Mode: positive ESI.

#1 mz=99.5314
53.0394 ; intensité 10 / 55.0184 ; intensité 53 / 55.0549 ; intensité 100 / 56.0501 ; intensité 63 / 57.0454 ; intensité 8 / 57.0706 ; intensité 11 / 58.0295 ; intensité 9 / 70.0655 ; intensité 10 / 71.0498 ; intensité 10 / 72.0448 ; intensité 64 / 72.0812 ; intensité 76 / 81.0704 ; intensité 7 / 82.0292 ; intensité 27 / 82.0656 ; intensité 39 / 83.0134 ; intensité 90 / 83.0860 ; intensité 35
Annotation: No formula scored well. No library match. Retention 2.4 min.

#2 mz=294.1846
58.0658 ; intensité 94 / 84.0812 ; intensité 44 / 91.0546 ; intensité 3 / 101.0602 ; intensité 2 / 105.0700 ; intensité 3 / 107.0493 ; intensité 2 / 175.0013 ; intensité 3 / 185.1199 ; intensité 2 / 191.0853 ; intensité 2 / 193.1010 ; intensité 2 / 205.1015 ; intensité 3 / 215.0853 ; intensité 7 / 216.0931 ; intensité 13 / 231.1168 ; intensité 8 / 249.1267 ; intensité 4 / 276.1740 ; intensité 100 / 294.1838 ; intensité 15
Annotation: [M+H]+ of C20H23NO; best candidate, uncertain: E-10-Hydroxyamitriptyline, CN(C)CCC=C1c2ccccc2CC(O)c2ccccc21. (p = 0.69). Retention 2.4 min.
Peak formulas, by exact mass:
  m/z 294.1838 precursor
  m/z 276.1740 C20H22N+
  m/z 249.1267 C18H17O+
  m/z 231.1168 C18H15+
  m/z 216.0931 C17H12+•
  m/z 84.0812 C5H10N+
  m/z 58.0658 C3H8N+
Candidates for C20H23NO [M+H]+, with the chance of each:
  E-10-Hydroxyamitriptyline, CN(C)CCC=C1c2ccccc2CC(O)c2ccccc21 0.69
  CN(C)CCCC1(O)c2ccccc2C=Cc2ccccc21 0.07
  not listed 0.24

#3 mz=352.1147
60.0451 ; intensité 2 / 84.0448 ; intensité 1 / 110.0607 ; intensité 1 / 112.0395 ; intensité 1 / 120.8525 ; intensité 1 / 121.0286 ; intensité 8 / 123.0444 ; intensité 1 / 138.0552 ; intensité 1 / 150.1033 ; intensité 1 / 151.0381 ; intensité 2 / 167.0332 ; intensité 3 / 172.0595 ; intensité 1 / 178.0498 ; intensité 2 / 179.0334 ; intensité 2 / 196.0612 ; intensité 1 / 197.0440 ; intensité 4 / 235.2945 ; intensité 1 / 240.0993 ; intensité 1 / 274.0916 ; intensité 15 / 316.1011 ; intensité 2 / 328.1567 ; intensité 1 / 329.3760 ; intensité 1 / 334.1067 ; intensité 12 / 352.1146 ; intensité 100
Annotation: Fragments with one fitting formula: 138.0552 C7H8NO2+, 123.0444 C7H7O2+, 112.0395 C5H6NO2+, 110.0607 C6H8NO+, 84.0448 C4H6NO+, 60.0451 C2H6NO+. No formula scored well. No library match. Retention 2.5 min.

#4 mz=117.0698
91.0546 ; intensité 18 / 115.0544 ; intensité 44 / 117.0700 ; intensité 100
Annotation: The ion is C9H9+. Retention 2.5 min.

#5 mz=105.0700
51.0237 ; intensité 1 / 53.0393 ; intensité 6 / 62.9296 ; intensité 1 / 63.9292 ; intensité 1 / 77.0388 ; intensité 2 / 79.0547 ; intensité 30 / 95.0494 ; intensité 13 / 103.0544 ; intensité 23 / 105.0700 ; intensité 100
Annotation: The ion is C8H9+. May be an in-source fragment. Retention 2.5 min.

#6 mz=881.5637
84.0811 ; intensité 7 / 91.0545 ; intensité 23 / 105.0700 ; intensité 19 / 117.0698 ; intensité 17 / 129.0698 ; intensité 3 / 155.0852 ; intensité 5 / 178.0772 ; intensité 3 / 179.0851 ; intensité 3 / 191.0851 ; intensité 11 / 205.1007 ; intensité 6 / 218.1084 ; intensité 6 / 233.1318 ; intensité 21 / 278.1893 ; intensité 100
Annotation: Fragments with one fitting formula: 155.0852 C12H11+, 117.0698 C9H9+, 105.0700 C8H9+, 91.0545 C7H7+, 84.0811 C5H10N+. No formula scored well. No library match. Retention 2.5 min.

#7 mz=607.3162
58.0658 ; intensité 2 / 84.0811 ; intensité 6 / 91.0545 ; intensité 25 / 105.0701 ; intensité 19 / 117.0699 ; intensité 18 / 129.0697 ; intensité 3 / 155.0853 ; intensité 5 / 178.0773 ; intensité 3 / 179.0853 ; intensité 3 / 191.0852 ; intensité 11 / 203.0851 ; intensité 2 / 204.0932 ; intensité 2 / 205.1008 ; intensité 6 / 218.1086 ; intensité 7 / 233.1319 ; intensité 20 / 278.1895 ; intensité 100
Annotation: Fragments with one fitting formula: 155.0853 C12H11+, 117.0699 C9H9+, 105.0701 C8H9+, 91.0545 C7H7+, 84.0811 C5H10N+. No formula scored well. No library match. Retention 2.5 min.

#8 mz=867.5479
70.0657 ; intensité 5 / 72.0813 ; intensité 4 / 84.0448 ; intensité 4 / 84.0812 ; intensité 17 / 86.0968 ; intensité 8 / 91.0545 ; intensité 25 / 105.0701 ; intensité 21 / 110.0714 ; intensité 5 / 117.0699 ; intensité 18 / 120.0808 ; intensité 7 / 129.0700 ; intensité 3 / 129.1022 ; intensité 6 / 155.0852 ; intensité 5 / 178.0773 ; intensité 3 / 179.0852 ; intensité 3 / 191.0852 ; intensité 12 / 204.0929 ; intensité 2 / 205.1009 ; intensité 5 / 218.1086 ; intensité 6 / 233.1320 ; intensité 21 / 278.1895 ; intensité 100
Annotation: Fragments with one fitting formula: 155.0852 C12H11+, 129.1022 C6H13N2O+, 120.0808 C8H10N+, 117.0699 C9H9+, 105.0701 C8H9+, 91.0545 C7H7+, 86.0968 C5H12N+, 84.0812 C5H10N+. No formula scored well. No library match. Retention 2.5 min.

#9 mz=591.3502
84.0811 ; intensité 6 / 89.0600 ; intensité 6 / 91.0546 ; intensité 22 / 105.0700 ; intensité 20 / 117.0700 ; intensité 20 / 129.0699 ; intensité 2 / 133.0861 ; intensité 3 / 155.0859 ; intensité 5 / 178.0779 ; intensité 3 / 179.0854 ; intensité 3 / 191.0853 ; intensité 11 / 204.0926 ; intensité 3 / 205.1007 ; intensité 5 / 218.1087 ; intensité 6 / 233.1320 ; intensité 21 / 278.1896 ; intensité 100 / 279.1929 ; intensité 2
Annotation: Fragments with one fitting formula: 155.0859 C12H11+, 117.0700 C9H9+, 105.0700 C8H9+, 91.0546 C7H7+, 89.0600 C4H9O2+, 84.0811 C5H10N+. No formula scored well. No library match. Retention 2.5 min.

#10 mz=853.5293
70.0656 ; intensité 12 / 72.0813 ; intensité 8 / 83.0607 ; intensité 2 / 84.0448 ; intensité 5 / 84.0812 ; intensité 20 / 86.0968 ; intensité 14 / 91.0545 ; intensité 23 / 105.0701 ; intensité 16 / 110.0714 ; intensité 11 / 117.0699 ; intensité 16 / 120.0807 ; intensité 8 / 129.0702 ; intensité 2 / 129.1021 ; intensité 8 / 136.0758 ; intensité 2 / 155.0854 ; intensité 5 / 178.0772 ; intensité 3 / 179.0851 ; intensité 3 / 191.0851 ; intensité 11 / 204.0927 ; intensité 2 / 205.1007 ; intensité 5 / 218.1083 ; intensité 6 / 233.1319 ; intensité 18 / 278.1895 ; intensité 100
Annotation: Fragments with one fitting formula: 129.1021 C6H13N2O+, 120.0807 C8H10N+, 117.0699 C9H9+, 110.0714 C5H8N3+, 105.0701 C8H9+, 91.0545 C7H7+, 86.0968 C5H12N+, 84.0812 C5H10N+, 84.0448 C4H6NO+, 72.0813 C4H10N+, 70.0656 C4H8N+. No formula scored well. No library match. Retention 2.5 min.

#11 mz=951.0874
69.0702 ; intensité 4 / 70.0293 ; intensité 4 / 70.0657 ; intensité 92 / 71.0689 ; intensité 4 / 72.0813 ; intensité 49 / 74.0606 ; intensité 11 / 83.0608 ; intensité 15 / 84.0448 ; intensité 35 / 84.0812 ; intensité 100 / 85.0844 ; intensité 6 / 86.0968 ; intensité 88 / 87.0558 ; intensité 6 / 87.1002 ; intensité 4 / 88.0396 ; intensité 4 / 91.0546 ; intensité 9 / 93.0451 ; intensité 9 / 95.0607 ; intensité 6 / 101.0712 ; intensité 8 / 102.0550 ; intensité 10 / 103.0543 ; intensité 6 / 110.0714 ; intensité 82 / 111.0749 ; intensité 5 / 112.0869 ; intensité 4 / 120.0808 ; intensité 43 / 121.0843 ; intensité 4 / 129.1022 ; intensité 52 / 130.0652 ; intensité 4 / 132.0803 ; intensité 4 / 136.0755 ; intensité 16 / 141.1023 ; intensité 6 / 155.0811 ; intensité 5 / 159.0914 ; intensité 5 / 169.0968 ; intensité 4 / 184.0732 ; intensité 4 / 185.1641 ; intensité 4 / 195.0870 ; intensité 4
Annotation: Fragments with one fitting formula: 159.0914 C10H11N2+, 141.1023 C7H13N2O+, 129.1022 C6H13N2O+, 120.0808 C8H10N+, 110.0714 C5H8N3+, 103.0543 C8H7+, 102.0550 C4H8NO2+, 101.0712 C4H9N2O+, 95.0607 C5H7N2+, 93.0451 C5H5N2+, 91.0546 C7H7+, 87.0558 C3H7N2O+, 86.0968 C5H12N+, 84.0812 C5H10N+, 84.0448 C4H6NO+, 83.0608 C4H7N2+, 74.0606 C3H8NO+, 72.0813 C4H10N+, 70.0657 C4H8N+. No formula scored well. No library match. Retention 2.5 min.

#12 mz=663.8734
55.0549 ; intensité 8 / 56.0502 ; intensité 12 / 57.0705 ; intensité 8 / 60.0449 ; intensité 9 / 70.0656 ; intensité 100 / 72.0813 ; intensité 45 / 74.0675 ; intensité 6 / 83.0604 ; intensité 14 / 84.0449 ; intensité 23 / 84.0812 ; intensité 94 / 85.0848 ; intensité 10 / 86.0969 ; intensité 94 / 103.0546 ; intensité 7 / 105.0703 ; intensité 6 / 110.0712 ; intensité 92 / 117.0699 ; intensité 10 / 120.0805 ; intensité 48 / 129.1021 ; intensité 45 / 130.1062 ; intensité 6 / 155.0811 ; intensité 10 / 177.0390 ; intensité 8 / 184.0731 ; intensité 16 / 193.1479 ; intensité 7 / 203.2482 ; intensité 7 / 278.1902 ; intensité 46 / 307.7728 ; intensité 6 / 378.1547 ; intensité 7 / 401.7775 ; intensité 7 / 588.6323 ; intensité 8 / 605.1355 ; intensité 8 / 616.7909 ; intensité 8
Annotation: Fragments with one fitting formula: 129.1021 C6H13N2O+, 120.0805 C8H10N+, 117.0699 C9H9+, 110.0712 C5H8N3+, 105.0703 C8H9+, 103.0546 C8H7+, 86.0969 C5H12N+, 84.0812 C5H10N+, 84.0449 C4H6NO+, 83.0604 C4H7N2+, 72.0813 C4H10N+, 70.0656 C4H8N+, 60.0449 C2H6NO+, 57.0705 C4H9+, 55.0549 C4H7+. No formula scored well. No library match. Retention 2.5 min.

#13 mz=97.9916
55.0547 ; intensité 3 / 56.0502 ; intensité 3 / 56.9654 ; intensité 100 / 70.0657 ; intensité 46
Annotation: Reads as inorganic or metal-containing ion. (p = 0.80). Retention 2.5 min.

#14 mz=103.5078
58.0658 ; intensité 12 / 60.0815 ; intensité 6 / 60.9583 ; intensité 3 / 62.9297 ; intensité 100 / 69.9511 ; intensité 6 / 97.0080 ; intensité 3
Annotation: No formula scored well. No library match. Retention 2.6 min.

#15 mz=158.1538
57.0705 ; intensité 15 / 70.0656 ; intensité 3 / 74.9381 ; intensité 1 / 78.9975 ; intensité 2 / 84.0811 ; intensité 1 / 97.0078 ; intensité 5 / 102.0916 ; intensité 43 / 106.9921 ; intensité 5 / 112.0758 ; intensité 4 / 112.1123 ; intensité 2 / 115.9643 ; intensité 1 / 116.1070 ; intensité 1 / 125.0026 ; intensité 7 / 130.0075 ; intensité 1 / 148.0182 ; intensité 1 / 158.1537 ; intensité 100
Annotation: Ion C9H20NO+, likely [M+H]+ of C9H19NO; structure open. This scan alone may not settle the call. (p = 0.91). Retention 2.6 min.
Peak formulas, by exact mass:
  m/z 158.1537 precursor
  m/z 102.0916 C5H12NO+
  m/z 70.0656 C4H8N+
  m/z 57.0705 C4H9+

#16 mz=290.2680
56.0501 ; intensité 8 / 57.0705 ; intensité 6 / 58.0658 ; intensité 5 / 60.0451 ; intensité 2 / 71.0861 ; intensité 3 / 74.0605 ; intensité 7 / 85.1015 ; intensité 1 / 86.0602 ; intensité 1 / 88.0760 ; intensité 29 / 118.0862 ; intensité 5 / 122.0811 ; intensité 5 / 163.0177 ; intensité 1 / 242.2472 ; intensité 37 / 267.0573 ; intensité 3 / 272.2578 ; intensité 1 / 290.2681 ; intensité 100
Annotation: Ion C16H36NO3+, likely [M+H]+ of C16H35NO3; structure open. (p = 0.89). Retention 2.6 min.
Peak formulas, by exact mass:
  m/z 290.2681 precursor
  m/z 272.2578 C16H34NO2+
  m/z 242.2472 C15H32NO+
  m/z 122.0811 C4H12NO3+
  m/z 118.0862 C5H12NO2+
  m/z 88.0760 C4H10NO+
  m/z 74.0605 C3H8NO+
  m/z 71.0861 C5H11+
  m/z 60.0451 C2H6NO+
  m/z 58.0658 C3H8N+
  m/z 57.0705 C4H9+
  m/z 56.0501 C3H6N+
Candidates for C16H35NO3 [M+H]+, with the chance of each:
  N,N-bis(2-hydroxyethyl)dodecan-1-amine oxide, CCCCCCCCCCCC[N+]([O-])(CCO)CCO 0.49
  not listed 0.51

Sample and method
MS platform: q-exactive plus
Study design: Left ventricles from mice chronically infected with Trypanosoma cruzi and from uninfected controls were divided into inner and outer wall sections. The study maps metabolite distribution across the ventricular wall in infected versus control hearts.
Run type: standard
Project: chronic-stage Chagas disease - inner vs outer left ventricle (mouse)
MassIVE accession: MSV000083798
